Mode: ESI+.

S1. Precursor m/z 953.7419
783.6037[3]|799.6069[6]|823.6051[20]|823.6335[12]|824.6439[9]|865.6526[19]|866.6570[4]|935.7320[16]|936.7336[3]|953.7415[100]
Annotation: Mass differences fit H2O to 935.7320. No confident formula. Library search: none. It comes off at 20.0 min.

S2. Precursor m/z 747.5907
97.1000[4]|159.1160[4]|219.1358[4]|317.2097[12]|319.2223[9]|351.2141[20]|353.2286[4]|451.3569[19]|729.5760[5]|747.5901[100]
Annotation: No confident formula. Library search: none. It comes off at 20.0 min.

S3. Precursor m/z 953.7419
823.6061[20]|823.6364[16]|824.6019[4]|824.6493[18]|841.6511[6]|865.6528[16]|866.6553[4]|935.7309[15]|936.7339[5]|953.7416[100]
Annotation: Mass differences fit H2O to 935.7309. No confident formula. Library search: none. It comes off at 20.0 min.

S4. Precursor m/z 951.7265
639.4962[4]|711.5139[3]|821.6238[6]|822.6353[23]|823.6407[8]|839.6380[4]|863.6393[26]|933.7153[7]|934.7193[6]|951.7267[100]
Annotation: Mass differences fit H2O to 933.7153. No confident formula. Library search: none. It comes off at 20.1 min.

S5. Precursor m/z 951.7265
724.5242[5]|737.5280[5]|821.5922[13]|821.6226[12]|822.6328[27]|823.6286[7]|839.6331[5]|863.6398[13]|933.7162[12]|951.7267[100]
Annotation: Mass differences fit H2O to 933.7162. No confident formula. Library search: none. It comes off at 20.1 min.

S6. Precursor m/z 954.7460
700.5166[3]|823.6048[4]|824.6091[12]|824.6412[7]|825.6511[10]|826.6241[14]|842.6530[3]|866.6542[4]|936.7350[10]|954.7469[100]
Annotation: Mass differences fit H2O to 936.7350. No confident formula. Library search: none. It comes off at 20.3 min.

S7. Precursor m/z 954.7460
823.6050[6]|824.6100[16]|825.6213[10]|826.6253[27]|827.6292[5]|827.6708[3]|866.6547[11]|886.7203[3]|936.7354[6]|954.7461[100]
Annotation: Mass differences fit H2O to 936.7354. No confident formula. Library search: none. It comes off at 20.5 min.

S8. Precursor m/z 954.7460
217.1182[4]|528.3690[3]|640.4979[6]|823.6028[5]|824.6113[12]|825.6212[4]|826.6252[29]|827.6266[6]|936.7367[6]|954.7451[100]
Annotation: Mass differences fit H2O to 936.7367. No confident formula. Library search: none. It comes off at 20.5 min.

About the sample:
Organism or sample type: Austrobuxus carunculatus
Study design: Ethyl acetate extract of Austrobuxus carunculatus fruit was analysed by data-dependent LC-MS/MS in positive ionisation mode for natural product profiling. No comparison groups are defined.
Preparation in this study: Fruit extracted with ethyl acetate; Agilent 6540 Q-TOF LC-MS/MS, DDA, positive ionisation.
Sample metadata: extract: ethyl acetate; material: fruit; method: Agilent 6540 Q-TOF, DDA, positive mode
Study: Austrobuxus carunculatus submission
